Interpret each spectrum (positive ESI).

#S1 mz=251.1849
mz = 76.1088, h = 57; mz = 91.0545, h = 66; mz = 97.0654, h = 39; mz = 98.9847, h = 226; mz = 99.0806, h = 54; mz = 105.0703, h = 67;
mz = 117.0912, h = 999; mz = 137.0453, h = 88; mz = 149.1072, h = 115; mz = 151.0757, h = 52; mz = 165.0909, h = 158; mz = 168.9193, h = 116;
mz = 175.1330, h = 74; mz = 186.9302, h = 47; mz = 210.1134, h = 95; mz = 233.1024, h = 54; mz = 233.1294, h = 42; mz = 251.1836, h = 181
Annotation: C12H27O5+; most likely C12H26O5 as [M+H]+. No structure assigned. A better scan would help confirm this. Elutes at 3.7 min.
Chance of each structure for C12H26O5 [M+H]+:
CC(O)COC(C)COCC(C)OCC(C)O, p=0.11
Tetrapropylene glycol, CC(O)COC(C)COC(C)COC(C)CO, p=0.09
CC(O)COCC(C)OC(C)COCC(C)O, p=0.09
other, p=0.71
Peaks:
251.1836 precursor
175.1330 C9H19O3+ (C3H8O2 lost)
137.0453 C4H9O5+
117.0912 C6H13O2+
105.0703 C8H9+
99.0806 C6H11O+
91.0545 C7H7+

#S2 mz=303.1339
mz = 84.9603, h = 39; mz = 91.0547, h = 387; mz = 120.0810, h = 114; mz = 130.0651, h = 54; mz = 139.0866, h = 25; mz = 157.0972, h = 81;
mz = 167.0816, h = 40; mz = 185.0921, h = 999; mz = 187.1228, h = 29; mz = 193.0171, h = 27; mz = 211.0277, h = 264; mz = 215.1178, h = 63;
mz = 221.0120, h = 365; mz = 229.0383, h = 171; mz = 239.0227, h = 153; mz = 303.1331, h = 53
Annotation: C16H19N2O4+; most likely C16H18N2O4 as [M+H]+. No structure assigned. Elutes at 4.1 min.
Peaks:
303.1331 precursor
215.1178 C13H15N2O+ (C3H4O3 lost)
185.0921 C8H13N2O3+
157.0972 C7H13N2O2+
130.0651 C9H8N+
120.0810 C8H10N+
91.0547 C7H7+

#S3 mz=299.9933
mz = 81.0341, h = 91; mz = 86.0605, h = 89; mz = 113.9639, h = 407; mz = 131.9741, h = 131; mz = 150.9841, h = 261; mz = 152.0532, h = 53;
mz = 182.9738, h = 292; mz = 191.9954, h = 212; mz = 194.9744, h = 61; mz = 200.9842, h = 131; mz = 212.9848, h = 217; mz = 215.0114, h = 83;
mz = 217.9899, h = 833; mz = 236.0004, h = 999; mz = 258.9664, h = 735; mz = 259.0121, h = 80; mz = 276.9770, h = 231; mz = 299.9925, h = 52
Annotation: By mass alone: 86.0605 C4H8NO+, 81.0341 C5H5O+. Elutes at 4.1 min.

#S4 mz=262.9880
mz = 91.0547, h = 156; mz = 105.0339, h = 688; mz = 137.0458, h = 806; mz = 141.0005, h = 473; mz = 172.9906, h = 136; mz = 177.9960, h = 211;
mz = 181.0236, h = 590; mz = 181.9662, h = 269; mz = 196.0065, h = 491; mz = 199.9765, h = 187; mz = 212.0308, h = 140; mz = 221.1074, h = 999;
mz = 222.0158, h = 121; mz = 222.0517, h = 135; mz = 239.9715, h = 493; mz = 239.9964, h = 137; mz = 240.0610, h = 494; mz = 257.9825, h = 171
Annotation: Not annotated. Elutes at 4.1 min.

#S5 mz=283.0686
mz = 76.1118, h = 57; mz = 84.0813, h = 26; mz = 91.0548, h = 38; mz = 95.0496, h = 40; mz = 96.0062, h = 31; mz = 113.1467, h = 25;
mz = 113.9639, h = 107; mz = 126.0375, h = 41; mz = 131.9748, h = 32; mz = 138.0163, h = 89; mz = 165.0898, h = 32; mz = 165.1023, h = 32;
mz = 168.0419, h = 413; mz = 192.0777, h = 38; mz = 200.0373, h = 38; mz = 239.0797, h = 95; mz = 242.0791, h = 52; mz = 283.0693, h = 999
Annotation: C13H12N2NaO4+; most likely C13H12N2O4 as [M+Na]+. No structure assigned. Elutes at 3.6 min.
Peaks:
283.0693 precursor
239.0797 C12H12N2NaO2+ (CO2 lost)
192.0777 C12H11NNa+ (CHNO4 lost)
168.0419 C9H7NNaO+
138.0163 C4H5NNaO3+
96.0062 C2H3NNaO2+
95.0496 C6H7O+
91.0548 C7H7+

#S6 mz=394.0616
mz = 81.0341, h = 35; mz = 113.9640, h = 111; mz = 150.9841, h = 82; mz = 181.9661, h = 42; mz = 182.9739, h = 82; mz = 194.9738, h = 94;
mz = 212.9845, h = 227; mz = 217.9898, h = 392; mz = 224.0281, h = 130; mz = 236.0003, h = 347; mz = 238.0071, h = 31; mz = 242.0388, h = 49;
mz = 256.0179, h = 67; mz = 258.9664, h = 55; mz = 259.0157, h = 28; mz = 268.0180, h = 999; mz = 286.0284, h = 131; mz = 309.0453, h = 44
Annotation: Formula candidates: C17H17ClN3O4S+ (score 0.20, explains 100%). Elutes at 4.1 min.

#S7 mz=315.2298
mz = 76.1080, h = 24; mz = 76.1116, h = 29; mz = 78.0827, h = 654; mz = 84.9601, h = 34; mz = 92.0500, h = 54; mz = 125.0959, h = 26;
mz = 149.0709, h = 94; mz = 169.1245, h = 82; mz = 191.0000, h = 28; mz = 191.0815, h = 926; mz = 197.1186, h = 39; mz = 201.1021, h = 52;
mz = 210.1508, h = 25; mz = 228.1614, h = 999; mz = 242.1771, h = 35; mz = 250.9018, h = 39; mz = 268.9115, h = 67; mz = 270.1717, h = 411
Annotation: Losses from the precursor: C2H7N to 270.1717. By mass alone: 92.0500 C6H6N+. Elutes at 3.9 min.

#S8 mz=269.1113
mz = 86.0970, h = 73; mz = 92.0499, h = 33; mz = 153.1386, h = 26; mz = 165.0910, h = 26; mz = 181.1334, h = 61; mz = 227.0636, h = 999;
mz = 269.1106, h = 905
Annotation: Formula candidates: C16H17N2S+ (score 0.63, explains 71%). The first would be C16H16N2S as [M+H]+. Losses from the precursor: C3H6 to 227.0636. By mass alone: 86.0970 C5H12N+. Elutes at 4.0 min.

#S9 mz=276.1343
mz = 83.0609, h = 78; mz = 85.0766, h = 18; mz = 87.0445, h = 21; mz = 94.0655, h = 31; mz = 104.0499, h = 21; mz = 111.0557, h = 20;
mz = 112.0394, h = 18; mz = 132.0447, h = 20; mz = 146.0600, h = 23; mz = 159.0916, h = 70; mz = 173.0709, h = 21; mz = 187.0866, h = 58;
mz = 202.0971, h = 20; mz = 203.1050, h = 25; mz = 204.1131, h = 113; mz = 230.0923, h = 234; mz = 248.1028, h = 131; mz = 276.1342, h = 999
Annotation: [M+H]+ of C14H17N3O3; best candidate, uncertain: ethyl N-(1,5-dimethyl-3-oxo-2-phenylpyrazol-4-yl)carbamate, CCOC(=O)Nc1c(C)n(C)n(-c2ccccc2)c1=O. Class: Azoles. Elutes at 3.8 min.
Chance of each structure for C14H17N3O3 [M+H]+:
ethyl N-(1,5-dimethyl-3-oxo-2-phenylpyrazol-4-yl)carbamate, CCOC(=O)Nc1c(C)n(C)n(-c2ccccc2)c1=O, p=0.67
other, p=0.33
Peaks:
276.1342 precursor
248.1028 C12H14N3O3+ (C2H4 lost)
230.0923 C12H12N3O2+ (C2H6O lost)
204.1131 C11H14N3O+ (C3H4O2 lost)
203.1050 C11H13N3O+•
202.0971 C11H12N3O+ (C3H6O2 lost)
187.0866 C11H11N2O+ (C3H7NO2 lost)
173.0709 C10H9N2O+
159.0916 C10H11N2+
146.0600 C9H8NO+
132.0447 C8H6NO+
112.0394 C5H6NO2+
111.0557 C5H7N2O+
104.0499 C7H6N+
94.0655 C6H8N+
87.0445 C4H7O2+
85.0766 C4H9N2+
83.0609 C4H7N2+

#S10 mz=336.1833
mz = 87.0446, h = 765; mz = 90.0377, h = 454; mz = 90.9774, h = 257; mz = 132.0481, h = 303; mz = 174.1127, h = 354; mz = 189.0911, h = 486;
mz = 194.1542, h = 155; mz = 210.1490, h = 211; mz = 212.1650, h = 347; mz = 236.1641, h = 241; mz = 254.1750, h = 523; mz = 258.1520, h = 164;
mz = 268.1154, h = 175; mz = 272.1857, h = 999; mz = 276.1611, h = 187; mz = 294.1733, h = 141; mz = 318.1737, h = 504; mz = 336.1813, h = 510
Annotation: Formula candidates: C15H30NO5S+ (score 0.85, explains 88%). The first would be C15H29NO5S as [M+H]+. If C15H30NO5S+: main product ions: 318.1737 C15H28NO4S+, 294.1733 C13H28NO4S+, 272.1857 C14H26NO4+, 258.1520 C13H24NO2S+, 254.1750 C14H24NO3+, 236.1641 C14H22NO2+, 212.1650 C12H22NO2+, 210.1490 C12H20NO2+, 194.1542 C12H20NO+, 189.0911 C12H13O2+, 174.1127 C8H16NO3+, 132.0481 C5H10NOS+, 90.0377 C3H8NS+, 87.0446 C4H7O2+. Losses from the precursor: H2O to 318.1737, C2H2O to 294.1733, C2H4O2 to 276.1611. Elutes at 3.9 min.

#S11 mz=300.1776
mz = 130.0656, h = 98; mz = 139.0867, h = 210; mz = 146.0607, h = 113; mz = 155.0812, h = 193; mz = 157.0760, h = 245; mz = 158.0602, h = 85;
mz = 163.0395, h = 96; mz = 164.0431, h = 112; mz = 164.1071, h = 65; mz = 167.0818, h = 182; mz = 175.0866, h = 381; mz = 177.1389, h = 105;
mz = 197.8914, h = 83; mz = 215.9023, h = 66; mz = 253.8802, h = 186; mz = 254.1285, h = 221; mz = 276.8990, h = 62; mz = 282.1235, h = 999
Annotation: By mass alone: 139.0867 C7H11N2O+, 130.0656 C9H8N+. Elutes at 3.7 min.

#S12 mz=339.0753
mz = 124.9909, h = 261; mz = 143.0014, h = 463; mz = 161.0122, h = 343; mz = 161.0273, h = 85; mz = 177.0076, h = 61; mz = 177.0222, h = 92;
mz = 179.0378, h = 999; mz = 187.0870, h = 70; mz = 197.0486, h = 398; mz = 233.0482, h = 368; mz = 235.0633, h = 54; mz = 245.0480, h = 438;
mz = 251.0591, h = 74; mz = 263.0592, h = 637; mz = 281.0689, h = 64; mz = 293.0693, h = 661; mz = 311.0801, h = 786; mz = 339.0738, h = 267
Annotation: Formula candidates: C13H15N4O5S+ (score 0.66, explains 98%). The first would be C13H14N4O5S as [M+H]+. If C13H15N4O5S+: main product ions: 311.0801 C12H15N4O4S+, 293.0693 C12H13N4O3S+, 281.0689 C11H13N4O3S+, 263.0592 C11H11N4O2S+, 251.0591 C10H11N4O2S+, 187.0870 C11H11N2O+, 161.0273 C6H9O3S+. Losses from the precursor: CO to 311.0801, CH2O2 to 293.0693. Elutes at 3.7 min.

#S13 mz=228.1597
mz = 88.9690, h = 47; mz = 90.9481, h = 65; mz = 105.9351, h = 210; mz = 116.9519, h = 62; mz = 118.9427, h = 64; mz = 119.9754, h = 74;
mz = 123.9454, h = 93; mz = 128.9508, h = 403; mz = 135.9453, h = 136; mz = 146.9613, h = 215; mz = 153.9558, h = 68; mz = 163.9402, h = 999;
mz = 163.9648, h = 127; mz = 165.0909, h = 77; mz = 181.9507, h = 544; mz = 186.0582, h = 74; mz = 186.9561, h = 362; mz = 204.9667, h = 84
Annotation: Ion formula probably C12H22NO3+. The call may need more than this one scan. Much of the strong signal is not assigned to this ion. Elutes at 3.6 min.

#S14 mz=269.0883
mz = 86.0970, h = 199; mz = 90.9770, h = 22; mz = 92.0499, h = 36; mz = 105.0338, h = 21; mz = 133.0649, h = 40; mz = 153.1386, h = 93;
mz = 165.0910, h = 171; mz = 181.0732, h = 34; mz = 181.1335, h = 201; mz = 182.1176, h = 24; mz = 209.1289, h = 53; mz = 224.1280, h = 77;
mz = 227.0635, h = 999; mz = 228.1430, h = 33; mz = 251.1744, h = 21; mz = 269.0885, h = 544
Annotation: Ion formula probably C13H14N2NaO3+. Another ion of the same compound would help confirm this. Elutes at 3.9 min.

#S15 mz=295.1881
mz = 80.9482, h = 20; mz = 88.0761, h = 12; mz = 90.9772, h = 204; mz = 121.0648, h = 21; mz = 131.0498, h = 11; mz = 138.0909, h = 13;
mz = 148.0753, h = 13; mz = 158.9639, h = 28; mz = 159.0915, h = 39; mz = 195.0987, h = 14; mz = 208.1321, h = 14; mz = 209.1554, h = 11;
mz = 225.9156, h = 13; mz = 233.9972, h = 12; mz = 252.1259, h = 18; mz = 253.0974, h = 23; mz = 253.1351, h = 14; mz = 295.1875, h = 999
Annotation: Reads as inorganic or metal-containing ion. A better scan would help confirm this. Elutes at 4.0 min.

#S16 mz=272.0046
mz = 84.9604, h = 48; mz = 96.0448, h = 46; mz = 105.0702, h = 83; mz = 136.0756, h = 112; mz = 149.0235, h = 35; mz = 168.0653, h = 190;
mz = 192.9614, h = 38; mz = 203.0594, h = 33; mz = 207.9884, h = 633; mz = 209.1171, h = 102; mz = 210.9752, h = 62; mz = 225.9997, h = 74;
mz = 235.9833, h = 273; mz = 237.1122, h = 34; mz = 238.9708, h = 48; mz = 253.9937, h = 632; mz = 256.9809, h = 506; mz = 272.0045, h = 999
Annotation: Formula candidates: C10H10NO4S2+ (score 0.86, explains 78%). The first would be C10H9NO4S2 as [M+H]+. If C10H10NO4S2+: fragment formulas: 253.9937 C10H8NO3S2+, 235.9833 C10H6NO2S2+, 225.9997 C9H8NO2S2+, 207.9884 C9H6NOS2+, 192.9614 C5H5O4S2+, 168.0653 C8H10NO3+, 149.0235 C8H5O3+, 136.0756 C8H10NO+, 105.0702 C8H9+, 96.0448 C5H6NO+. Losses from the precursor: H2O to 253.9937, 2 H2O to 235.9833, CH2O2 to 225.9997, CH2O2 + H2O to 207.9884. Elutes at 3.5 min.

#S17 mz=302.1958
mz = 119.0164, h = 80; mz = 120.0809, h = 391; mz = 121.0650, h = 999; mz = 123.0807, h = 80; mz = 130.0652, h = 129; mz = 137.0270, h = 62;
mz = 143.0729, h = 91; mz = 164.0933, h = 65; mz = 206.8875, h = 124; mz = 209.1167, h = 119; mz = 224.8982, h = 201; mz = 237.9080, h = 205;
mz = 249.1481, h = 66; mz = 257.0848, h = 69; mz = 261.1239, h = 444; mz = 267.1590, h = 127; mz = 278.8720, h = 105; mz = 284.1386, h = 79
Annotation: Ion formula probably C15H28NO5+. Elutes at 4.0 min.
Peaks:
267.1590 C15H23O4+ (H2O + NH3 lost)
249.1481 C15H21O3+ (2 H2O + NH3 lost)
209.1167 C12H17O3+ (C3H11NO2 lost)
130.0652 C9H8N+
123.0807 C8H11O+
121.0650 C8H9O+
120.0809 C8H10N+

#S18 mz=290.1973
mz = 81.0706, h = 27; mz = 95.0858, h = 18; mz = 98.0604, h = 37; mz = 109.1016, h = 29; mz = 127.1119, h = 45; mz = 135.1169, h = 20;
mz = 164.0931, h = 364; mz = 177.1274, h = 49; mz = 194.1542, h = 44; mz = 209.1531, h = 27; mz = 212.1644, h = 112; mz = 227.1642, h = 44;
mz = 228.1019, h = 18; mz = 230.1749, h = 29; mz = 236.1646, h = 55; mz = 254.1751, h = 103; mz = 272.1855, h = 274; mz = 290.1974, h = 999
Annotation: Losses from the precursor: 2 H2O to 254.1751, 3 H2O to 236.1646. By mass alone: 127.1119 C8H15O+, 109.1016 C8H13+, 98.0604 C5H8NO+, 81.0706 C6H9+. Elutes at 3.9 min.

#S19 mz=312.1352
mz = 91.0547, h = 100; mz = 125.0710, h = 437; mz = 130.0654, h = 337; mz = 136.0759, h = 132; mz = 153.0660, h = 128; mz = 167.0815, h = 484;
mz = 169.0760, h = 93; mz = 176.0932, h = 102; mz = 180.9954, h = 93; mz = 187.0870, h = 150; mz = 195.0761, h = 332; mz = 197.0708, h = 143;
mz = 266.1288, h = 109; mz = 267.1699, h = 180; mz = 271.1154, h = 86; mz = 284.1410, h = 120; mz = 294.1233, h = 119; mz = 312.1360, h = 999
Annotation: C17H18N3O3+; most likely C17H17N3O3 as [M+H]+. No structure assigned. Elutes at 3.9 min.
Peaks:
312.1360 precursor
294.1233 C17H16N3O2+ (H2O lost)
266.1288 C16H16N3O+ (CH2O2 lost)
197.0708 C12H9N2O+
195.0761 C9H11N2O3+
187.0870 C11H11N2O+
169.0760 C11H9N2+
167.0815 C8H11N2O2+
153.0660 C7H9N2O2+
136.0759 C8H10NO+
130.0654 C9H8N+
125.0710 C6H9N2O+
91.0547 C7H7+

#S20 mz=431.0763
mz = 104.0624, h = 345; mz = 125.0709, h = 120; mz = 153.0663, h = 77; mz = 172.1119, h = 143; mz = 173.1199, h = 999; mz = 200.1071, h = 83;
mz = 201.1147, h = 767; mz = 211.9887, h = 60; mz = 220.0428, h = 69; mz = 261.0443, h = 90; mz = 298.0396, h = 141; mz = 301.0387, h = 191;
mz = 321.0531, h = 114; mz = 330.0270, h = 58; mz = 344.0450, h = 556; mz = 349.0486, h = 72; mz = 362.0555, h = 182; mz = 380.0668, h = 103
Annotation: Formula candidates: C16H19N2O10S+ (score 0.52, explains 100%). The first would be C16H18N2O10S as [M+H]+. If C16H19N2O10S+: peaks explained: 362.0555 C13H16NO9S+, 349.0486 C15H13N2O6S+, 344.0450 C13H14NO8S+, 330.0270 C12H12NO8S+, 321.0531 C14H13N2O5S+, 301.0387 C12H13O7S+, 220.0428 C11H10NO2S+, 200.1071 C13H14NO+, 172.1119 C12H14N+, 153.0663 C7H9N2O2+, 125.0709 C6H9N2O+. Elutes at 3.8 min.

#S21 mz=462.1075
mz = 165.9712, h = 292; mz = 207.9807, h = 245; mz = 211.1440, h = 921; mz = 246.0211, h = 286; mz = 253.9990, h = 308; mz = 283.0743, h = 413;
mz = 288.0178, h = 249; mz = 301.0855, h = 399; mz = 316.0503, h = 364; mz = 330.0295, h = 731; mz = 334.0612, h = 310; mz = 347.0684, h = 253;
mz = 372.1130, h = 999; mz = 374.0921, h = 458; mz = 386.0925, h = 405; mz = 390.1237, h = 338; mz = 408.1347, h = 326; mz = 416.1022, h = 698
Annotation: Losses from the precursor: CH2O2 to 416.1022, C6H10O4 to 316.0503. Elutes at 3.4 min.

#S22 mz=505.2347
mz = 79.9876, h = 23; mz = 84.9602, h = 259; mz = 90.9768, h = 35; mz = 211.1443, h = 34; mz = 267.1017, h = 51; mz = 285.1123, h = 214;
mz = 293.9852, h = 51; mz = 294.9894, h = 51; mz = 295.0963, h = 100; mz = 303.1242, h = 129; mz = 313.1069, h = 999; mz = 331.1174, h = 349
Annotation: Formula candidates: C29H33N2O6+ (score 0.09, explains 71%). Elutes at 3.5 min.

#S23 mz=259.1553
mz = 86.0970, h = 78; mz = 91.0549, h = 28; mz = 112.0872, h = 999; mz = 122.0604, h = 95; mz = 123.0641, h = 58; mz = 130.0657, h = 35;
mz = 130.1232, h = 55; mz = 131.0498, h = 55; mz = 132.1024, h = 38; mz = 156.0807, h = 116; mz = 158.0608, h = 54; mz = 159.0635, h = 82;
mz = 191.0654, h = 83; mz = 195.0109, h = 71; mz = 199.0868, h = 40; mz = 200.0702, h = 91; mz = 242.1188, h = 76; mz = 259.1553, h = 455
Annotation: Formula candidates: C14H19N4O+ (score 0.46, explains 72%). By mass alone: 156.0807 C11H10N+, 130.1232 C7H16NO+, 122.0604 C7H8NO+, 86.0970 C5H12N+. Elutes at 3.8 min.

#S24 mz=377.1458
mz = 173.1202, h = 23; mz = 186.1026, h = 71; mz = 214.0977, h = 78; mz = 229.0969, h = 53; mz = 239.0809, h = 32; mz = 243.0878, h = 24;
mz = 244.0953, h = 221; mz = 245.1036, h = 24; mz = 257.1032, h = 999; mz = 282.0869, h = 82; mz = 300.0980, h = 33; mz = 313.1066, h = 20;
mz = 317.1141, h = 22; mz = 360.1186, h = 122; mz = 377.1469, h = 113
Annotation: Likely Riboflavin, Cc1cc2nc3c(=O)[nH]c(=O)nc-3n(CC(O)C(O)C(O)CO)c2cc1C (C17H20N4O6, [M+H]+). Elutes at 3.9 min.
Chance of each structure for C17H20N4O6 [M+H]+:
Riboflavin, Cc1cc2nc3c(=O)[nH]c(=O)nc-3n(CC(O)C(O)C(O)CO)c2cc1C, p=0.81
other, p=0.19
Peaks:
377.1469 precursor
360.1186 C17H18N3O6+ (NH3 lost)
282.0869 C15H12N3O3+ (C2H9NO3 lost)
229.0969 C13H13N2O2+
214.0977 C12H12N3O+
186.1026 C11H12N3+

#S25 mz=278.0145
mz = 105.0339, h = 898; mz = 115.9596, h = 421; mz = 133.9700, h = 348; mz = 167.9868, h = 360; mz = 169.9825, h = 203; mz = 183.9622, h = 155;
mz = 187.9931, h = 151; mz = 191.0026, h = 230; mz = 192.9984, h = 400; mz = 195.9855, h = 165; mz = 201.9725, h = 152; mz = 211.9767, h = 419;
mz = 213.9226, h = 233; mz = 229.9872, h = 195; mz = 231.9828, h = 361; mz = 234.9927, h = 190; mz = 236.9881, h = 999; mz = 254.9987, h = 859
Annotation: Not annotated. Elutes at 4.1 min.

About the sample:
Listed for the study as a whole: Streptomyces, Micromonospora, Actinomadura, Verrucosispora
Instrument: Q Exactive
Material: bacterial culture crude extract
Medium: medium A1
Time: 7 days
Strain: PTE-030
Method: Q Exactive, C18, positive mode
Extract: ethyl acetate
Project: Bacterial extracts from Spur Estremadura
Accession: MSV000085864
